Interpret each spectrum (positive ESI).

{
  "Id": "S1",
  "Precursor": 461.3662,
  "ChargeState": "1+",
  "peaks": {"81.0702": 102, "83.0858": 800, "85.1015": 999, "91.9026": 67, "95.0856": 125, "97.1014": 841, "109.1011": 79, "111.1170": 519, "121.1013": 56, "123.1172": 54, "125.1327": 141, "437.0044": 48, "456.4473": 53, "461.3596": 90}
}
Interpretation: Candidate ion formulas, none certain: C26H53O4S+ 0.53. The first would be C26H52O4S as [M+H]+. Assuming C26H53O4S+: fragment formulas: 125.1327 C9H17+, 123.1172 C9H15+, 121.1013 C9H13+, 111.1170 C8H15+, 109.1011 C8H13+, 97.1014 C7H13+, 95.0856 C7H11+, 85.1015 C6H13+, 83.0858 C6H11+, 81.0702 C6H9+. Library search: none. Eluted at 458 s.

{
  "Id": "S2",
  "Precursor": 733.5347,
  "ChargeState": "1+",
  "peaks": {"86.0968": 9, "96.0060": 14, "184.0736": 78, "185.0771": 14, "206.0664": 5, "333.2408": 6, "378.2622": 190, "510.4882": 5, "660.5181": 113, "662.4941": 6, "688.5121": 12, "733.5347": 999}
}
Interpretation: Candidate ion formulas, none certain: C40H74N2NaO8+ 0.10. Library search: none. Eluted at 462 s.

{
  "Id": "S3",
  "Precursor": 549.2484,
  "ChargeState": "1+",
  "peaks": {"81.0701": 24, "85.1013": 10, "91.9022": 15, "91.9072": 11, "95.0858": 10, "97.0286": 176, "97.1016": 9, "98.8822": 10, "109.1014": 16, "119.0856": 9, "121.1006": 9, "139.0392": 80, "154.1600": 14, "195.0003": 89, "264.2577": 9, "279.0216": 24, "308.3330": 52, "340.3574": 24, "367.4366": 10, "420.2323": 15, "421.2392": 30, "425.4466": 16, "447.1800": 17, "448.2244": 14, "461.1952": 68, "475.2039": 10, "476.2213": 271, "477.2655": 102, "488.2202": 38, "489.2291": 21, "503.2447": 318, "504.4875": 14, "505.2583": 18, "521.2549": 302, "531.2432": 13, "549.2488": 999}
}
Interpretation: Ion formula probably C33H33N4O4+. A better scan would help confirm this. Eluted at 463 s.
Ranked candidates for C33H32N4O4 [M+H]+: 0.19 C=Cc1c(C)c2cc3nc4c5c6nc(cc7[nH]c(cc1[nH]2)c(C)c7CC)C(C)=C6C(=O)OC5(O)C(=O)CCC4C3C | 0.81 none of these
Peaks: 81.0701: C6H9+ | 97.0286: C5H5O2+ | 109.1014: C8H13+ | 139.0392: C7H7O3+ | 154.1600: C10H20N+ | 420.2323: C30H30NO+ | 447.1800: C28H23N4O2+ | 477.2655: C31H33N4O+ (C2O3 lost) | 489.2291: C31H29N4O2+ (C2H4O2 lost) | 503.2447: C32H31N4O2+ (CH2O2 lost) | 505.2583: C32H33N4O2+ (CO2 lost) | 521.2549: C32H33N4O3+ (CO lost) | 549.2488: precursor

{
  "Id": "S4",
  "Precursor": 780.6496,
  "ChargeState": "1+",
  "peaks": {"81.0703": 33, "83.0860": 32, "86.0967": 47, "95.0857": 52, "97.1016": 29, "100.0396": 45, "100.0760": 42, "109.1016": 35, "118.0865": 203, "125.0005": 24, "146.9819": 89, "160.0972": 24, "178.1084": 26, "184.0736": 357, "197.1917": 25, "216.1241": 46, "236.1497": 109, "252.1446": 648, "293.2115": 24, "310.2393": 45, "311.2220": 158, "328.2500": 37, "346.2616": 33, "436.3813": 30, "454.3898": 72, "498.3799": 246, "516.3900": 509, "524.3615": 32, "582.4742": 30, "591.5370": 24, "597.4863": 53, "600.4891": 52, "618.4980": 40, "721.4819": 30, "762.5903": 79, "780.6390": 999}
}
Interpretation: By mass alone: 118.0865 C5H12NO2+, 109.1016 C8H13+, 100.0760 C5H10NO+, 100.0396 C4H6NO2+, 95.0857 C7H11+, 86.0967 C5H12N+, 81.0703 C6H9+. No formula scored well. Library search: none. Eluted at 463 s.

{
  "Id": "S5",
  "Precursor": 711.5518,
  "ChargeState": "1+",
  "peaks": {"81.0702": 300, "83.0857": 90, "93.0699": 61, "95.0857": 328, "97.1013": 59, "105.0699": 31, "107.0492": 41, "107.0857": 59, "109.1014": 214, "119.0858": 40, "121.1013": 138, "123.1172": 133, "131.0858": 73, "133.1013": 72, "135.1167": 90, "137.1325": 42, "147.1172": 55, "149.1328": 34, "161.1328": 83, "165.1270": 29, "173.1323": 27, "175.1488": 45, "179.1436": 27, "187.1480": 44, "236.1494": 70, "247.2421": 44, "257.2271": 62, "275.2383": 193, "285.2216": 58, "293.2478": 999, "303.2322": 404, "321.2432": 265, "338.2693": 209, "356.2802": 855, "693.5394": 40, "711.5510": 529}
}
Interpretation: Possibly a dimer of the ion at 356.2802. Candidate ion formulas, none certain: C40H75N2O8+ 0.85. The first would be C40H74N2O8 as [M+H]+. Assuming C40H75N2O8+: peaks explained: 693.5394 C40H73N2O7+, 356.2802 C20H38NO4+, 338.2693 C20H36NO3+, 321.2432 C20H33O3+, 303.2322 C20H31O2+, 293.2478 C19H33O2+, 285.2216 C20H29O+, 275.2383 C19H31O+, 257.2271 C19H29+, 247.2421 C18H31+, 236.1494 C10H22NO5+, 187.1480 C14H19+, 175.1488 C13H19+, 161.1328 C12H17+, 147.1172 C11H15+, 137.1325 C10H17+, 135.1167 C10H15+, 133.1013 C10H13+, 131.0858 C10H11+, 123.1172 C9H15+, 121.1013 C9H13+, 119.0858 C9H11+, 109.1014 C8H13+, 107.0857 C8H11+, 107.0492 C7H7O+, 97.1013 C7H13+, 95.0857 C7H11+, 93.0699 C7H9+, 83.0857 C6H11+, 81.0702 C6H9+. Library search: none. Eluted at 464 s.

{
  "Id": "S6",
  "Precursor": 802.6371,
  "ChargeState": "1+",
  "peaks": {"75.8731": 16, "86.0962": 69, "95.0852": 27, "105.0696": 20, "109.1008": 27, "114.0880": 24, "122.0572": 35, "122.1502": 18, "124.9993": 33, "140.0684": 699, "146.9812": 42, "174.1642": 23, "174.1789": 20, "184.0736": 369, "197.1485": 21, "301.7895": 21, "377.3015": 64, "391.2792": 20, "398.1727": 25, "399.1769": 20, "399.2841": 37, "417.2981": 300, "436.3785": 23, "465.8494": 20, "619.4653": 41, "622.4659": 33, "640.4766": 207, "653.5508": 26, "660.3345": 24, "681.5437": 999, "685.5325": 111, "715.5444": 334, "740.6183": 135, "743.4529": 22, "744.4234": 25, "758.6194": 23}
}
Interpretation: Tentatively the lipid PC 37:1 (C45H88NO8P, [M+H]+). Eluted at 465 s.

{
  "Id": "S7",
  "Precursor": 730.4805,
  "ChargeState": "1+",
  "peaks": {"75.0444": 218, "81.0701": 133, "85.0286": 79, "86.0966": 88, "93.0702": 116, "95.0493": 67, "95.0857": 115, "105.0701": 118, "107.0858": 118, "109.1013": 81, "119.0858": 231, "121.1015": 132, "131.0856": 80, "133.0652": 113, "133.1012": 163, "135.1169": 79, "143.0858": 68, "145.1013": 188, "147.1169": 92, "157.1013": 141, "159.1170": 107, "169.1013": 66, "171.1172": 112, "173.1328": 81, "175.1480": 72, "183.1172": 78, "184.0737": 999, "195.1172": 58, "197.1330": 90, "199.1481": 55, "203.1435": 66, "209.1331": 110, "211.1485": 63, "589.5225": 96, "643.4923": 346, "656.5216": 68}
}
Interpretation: By mass alone: 173.1328 C13H17+, 171.1172 C13H15+, 169.1013 C13H13+, 159.1170 C12H15+, 157.1013 C12H13+, 147.1169 C11H15+, 145.1013 C11H13+, 143.0858 C11H11+, 135.1169 C10H15+, 133.1012 C10H13+, 131.0856 C10H11+, 121.1015 C9H13+, 119.0858 C9H11+, 109.1013 C8H13+, 107.0858 C8H11+, 105.0701 C8H9+, 95.0857 C7H11+, 95.0493 C6H7O+, 93.0702 C7H9+, 86.0966 C5H12N+, 85.0286 C4H5O2+, 81.0701 C6H9+, 75.0444 C3H7O2+. Candidate ion formulas, none certain: C42H69NO7P+ 0.30. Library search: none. Eluted at 465 s.

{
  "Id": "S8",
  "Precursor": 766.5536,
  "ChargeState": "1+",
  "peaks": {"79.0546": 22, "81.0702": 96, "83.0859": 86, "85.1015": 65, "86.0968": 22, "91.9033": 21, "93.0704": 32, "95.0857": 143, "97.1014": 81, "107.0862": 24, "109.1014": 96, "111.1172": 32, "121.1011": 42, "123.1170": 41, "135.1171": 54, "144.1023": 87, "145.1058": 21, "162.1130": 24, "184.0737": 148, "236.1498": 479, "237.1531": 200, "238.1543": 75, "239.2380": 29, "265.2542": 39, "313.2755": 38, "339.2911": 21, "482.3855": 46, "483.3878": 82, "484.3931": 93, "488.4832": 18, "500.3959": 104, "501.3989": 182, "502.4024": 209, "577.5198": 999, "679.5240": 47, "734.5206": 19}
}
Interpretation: By mass alone: 144.1023 C7H14NO2+, 135.1171 C10H15+, 109.1014 C8H13+, 97.1014 C7H13+, 95.0857 C7H11+, 85.1015 C6H13+, 83.0859 C6H11+, 81.0702 C6H9+. No formula scored well. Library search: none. Eluted at 468 s.

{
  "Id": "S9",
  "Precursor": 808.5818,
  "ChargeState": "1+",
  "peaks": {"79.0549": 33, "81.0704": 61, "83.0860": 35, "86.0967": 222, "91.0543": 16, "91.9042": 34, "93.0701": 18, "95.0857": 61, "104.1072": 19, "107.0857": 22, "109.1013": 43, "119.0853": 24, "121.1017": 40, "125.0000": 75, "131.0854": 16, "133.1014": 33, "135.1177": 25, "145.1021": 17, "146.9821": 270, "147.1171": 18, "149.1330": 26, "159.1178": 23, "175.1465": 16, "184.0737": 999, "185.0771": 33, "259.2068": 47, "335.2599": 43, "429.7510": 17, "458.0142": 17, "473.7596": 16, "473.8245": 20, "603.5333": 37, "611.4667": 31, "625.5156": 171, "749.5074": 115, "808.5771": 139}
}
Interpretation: Ion formula probably C44H84NNaO8P+. Likely class: Glycerophospholipids. A better scan would help confirm this. Eluted at 468 s.
Peaks: 81.0704: C6H9+ | 86.0967: C5H12N+ | 95.0857: C7H11+ | 109.1013: C8H13+ | 121.1017: C9H13+ | 146.9821: C2H5NaO4P+ | 259.2068: C18H27O+ | 335.2599: C21H35O3+ | 749.5074: C41H75NaO8P+ (C3H9N lost) | 808.5771: precursor

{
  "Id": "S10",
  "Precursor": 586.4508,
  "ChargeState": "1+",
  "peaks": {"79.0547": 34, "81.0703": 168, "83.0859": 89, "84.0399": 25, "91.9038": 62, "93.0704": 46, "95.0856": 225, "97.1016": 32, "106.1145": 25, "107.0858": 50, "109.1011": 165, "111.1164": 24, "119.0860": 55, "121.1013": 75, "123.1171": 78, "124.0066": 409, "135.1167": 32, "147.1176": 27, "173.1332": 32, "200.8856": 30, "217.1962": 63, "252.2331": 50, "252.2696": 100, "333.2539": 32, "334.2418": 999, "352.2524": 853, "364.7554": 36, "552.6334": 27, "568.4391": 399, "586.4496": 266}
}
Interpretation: C33H64NO5S+; most likely C33H63NO5S as [M+H]+. No structure assigned. Likely class: Fatty Acyls. Eluted at 472 s.
Ranked candidates for C33H63NO5S [M+H]+: 0.30 CCCC=CCC=CCCCCCCCC(=O)NC(CS(=O)(=O)O)C(O)CCCCCCCCCCCCCC | 0.70 none of these
Peaks: 81.0703: C6H9+ | 83.0859: C6H11+ | 93.0704: C7H9+ | 95.0856: C7H11+ | 107.0858: C8H11+ | 109.1011: C8H13+ | 119.0860: C9H11+ | 121.1013: C9H13+ | 123.1171: C9H15+ | 124.0066: C2H6NO3S+ | 217.1962: C16H25+ | 252.2331: C16H30NO+ | 252.2696: C17H34N+ | 334.2418: C17H36NO3S+ | 352.2524: C17H38NO4S+ | 568.4391: C33H62NO4S+ (H2O lost) | 586.4496: precursor

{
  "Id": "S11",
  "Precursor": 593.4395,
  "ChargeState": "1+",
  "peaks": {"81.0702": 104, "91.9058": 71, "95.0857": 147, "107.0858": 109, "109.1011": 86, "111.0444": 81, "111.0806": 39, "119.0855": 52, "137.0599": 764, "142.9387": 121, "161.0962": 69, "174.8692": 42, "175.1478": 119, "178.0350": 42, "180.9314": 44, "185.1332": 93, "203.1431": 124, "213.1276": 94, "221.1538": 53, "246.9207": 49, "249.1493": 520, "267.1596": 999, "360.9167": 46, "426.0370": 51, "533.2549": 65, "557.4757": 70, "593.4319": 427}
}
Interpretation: Ion formula probably C35H61O7+. Eluted at 473 s.
Peaks: 81.0702: C6H9+ | 95.0857: C7H11+ | 107.0858: C8H11+ | 109.1011: C8H13+ | 111.0444: C6H7O2+ | 119.0855: C9H11+ | 137.0599: C8H9O2+ | 161.0962: C11H13O+ | 175.1478: C13H19+ | 185.1332: C14H17+ | 203.1431: C14H19O+ | 213.1276: C15H17O+ | 221.1538: C14H21O2+ | 249.1493: C15H21O3+ | 267.1596: C15H23O4+

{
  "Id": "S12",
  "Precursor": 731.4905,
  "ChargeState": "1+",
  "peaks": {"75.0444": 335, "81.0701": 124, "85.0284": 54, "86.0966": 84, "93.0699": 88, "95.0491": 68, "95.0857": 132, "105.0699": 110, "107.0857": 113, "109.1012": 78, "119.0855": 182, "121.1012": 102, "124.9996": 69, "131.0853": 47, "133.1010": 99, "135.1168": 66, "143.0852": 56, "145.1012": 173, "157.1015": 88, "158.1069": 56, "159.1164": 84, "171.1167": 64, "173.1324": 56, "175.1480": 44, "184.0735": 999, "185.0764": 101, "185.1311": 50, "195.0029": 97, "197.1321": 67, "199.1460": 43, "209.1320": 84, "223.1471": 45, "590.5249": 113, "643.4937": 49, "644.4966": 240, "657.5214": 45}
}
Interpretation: By mass alone: 173.1324 C13H17+, 171.1167 C13H15+, 159.1164 C12H15+, 157.1015 C12H13+, 145.1012 C11H13+, 143.0852 C11H11+, 135.1168 C10H15+, 133.1010 C10H13+, 121.1012 C9H13+, 119.0855 C9H11+, 109.1012 C8H13+, 107.0857 C8H11+, 105.0699 C8H9+, 95.0857 C7H11+, 95.0491 C6H7O+, 93.0699 C7H9+, 86.0966 C5H12N+, 85.0284 C4H5O2+, 81.0701 C6H9+, 75.0444 C3H7O2+. No formula scored well. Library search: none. Eluted at 473 s.

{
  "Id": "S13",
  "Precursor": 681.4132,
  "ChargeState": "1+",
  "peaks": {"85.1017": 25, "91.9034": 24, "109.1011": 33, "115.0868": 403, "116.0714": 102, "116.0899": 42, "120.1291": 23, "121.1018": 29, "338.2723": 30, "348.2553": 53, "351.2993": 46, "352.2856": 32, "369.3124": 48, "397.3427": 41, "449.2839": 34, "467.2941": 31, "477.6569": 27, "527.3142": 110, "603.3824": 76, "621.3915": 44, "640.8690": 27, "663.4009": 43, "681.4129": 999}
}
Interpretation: The ion is C42H58NaO6+. A better scan would help confirm this. Eluted at 473 s.

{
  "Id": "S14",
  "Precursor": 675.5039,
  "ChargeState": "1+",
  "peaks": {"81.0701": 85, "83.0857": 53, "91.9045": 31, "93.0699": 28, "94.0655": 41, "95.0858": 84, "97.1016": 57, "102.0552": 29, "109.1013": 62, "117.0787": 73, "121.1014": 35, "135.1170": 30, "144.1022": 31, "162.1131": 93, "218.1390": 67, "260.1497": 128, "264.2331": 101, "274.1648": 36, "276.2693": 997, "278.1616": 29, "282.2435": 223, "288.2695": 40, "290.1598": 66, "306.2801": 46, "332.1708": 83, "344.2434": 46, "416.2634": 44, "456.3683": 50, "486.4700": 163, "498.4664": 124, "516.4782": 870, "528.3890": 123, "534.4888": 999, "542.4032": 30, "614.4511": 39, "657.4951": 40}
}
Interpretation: C36H72N2O7P+; most likely C36H71N2O7P as [M+H]+. No structure assigned. Likely class: Organic phosphoric acids and derivatives. Eluted at 477 s.
Peaks: 81.0701: C6H9+ | 83.0857: C6H11+ | 94.0655: C6H8N+ | 95.0858: C7H11+ | 97.1016: C7H13+ | 109.1013: C8H13+ | 162.1131: C7H16NO3+ | 218.1390: C10H20NO4+ | 264.2331: C17H30NO+ | 276.2693: C19H34N+ | 282.2435: C17H32NO2+ | 306.2801: C20H36NO+ | 498.4664: C34H60NO+ | 516.4782: C34H62NO2+ | 534.4888: C34H64NO3+ | 657.4951: C36H70N2O6P+ (H2O lost)

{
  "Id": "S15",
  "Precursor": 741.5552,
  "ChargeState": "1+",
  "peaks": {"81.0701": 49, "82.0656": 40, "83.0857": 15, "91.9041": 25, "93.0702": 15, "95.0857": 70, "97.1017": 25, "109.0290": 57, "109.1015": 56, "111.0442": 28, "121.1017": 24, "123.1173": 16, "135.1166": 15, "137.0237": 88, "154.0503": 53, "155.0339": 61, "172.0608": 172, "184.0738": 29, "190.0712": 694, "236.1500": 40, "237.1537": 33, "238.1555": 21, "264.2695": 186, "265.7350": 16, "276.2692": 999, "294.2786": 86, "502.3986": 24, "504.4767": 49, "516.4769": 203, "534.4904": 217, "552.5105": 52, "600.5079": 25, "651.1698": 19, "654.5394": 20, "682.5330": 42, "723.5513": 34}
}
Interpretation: Ion formula probably C41H78N2O7P+. Eluted at 480 s.
Peaks: 81.0701: C6H9+ | 82.0656: C5H8N+ | 95.0857: C7H11+ | 109.0290: C6H5O2+ | 109.1015: C8H13+ | 137.0237: C7H5O3+ | 154.0503: C7H8NO3+ | 155.0339: C7H7O4+ | 172.0608: C7H10NO4+ | 264.2695: C18H34N+ | 276.2692: C19H34N+ | 294.2786: C19H36NO+ | 504.4767: C33H62NO2+ | 516.4769: C34H62NO2+ | 534.4904: C34H64NO3+

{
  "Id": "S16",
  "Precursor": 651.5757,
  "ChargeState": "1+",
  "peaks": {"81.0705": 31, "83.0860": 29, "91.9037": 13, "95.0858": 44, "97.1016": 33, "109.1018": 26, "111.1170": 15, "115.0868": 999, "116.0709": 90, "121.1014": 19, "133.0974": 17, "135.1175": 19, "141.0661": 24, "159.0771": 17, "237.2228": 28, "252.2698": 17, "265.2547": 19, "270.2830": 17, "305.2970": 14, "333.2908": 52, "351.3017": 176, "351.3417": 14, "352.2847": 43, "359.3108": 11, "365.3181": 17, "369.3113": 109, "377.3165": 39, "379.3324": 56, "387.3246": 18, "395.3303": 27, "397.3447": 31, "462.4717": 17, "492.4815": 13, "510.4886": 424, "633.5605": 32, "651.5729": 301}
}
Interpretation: By mass alone: 116.0709 C5H10NO2+, 115.0868 C5H11N2O+. No formula scored well. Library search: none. Eluted at 480 s.

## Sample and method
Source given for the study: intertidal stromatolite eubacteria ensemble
Acquired on: Q Exactive
Preparation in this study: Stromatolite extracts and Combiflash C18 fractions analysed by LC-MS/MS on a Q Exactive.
Setting: intertidal pool
Flag: 10
Material: stromatolite
Study: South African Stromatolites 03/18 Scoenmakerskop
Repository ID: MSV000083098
